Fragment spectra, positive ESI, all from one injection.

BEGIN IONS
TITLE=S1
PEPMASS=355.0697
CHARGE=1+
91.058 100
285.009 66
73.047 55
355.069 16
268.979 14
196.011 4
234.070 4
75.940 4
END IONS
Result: Reads as siloxane background ion. Retention 15.4 min.

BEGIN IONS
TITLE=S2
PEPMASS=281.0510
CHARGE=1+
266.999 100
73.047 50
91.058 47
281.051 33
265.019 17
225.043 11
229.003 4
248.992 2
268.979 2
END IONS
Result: Reads as siloxane background ion. Retention 15.4 min.

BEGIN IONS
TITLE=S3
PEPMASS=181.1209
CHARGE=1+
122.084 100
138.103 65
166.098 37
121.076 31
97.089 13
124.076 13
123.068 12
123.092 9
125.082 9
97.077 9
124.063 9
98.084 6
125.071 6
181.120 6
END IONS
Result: By mass alone: 166.098 C8H12N3O+, 138.103 C7H12N3+, 125.082 C5H9N4+, 125.071 C6H9N2O+, 124.076 C7H10NO+, 123.092 C7H11N2+, 121.076 C7H9N2+. No confident formula. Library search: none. Retention 15.4 min.

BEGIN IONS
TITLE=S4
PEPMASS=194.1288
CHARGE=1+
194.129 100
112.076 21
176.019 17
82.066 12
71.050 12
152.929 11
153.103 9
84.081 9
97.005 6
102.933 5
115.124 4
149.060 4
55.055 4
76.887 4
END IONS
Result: Best ion formula, uncertain: C10H16N3O+. This spectrum alone may not be enough to confirm it. Retention 15.5 min.
Peak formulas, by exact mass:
  55.055 C4H7+
  71.050 C4H7O+
  82.066 C5H8N+
  84.081 C5H10N+
  112.076 C6H10NO+ (loss of C4H6N2)
  153.103 C8H13N2O+ (loss of C2H3N)
  194.129 C10H16N3O+ (precursor)

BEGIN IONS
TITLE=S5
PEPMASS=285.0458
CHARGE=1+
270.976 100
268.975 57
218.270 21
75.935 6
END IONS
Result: Reads as inorganic or metal-containing ion. Retention 15.5 min.

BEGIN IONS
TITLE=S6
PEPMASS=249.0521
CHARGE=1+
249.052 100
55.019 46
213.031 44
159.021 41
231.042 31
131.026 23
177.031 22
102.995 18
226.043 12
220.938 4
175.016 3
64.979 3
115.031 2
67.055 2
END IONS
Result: Best ion formula, uncertain: C9H14O6P+. Retention 15.5 min.
Peak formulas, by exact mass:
  55.019 C3H3O+
  159.021 C6H8O3P+ (loss of C3H6O3)
  175.016 C6H8O4P+ (loss of C3H6O2)
  177.031 C6H10O4P+ (loss of C3H4O2)
  213.031 C9H10O4P+ (loss of 2 H2O)
  231.042 C9H12O5P+ (loss of H2O)
  249.052 C9H14O6P+ (precursor)
Chance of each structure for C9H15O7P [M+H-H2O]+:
  3-[bis(2-carboxyethyl)phosphoryl]propanoic acid, O=C(O)CCP(=O)(CCC(=O)O)CCC(=O)O: 30%
  other: 70%

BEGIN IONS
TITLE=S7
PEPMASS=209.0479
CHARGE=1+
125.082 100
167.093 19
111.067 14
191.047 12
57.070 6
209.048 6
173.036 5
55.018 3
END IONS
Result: By mass alone: 111.067 C4H7N4+, 57.070 C4H9+. No confident formula. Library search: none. Retention 15.5 min.

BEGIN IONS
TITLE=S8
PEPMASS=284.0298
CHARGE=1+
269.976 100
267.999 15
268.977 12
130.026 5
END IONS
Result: Reads as inorganic or metal-containing ion. Retention 15.5 min.

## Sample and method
Mass spectrometer: Q Exactive HF
Run type: blank
Title: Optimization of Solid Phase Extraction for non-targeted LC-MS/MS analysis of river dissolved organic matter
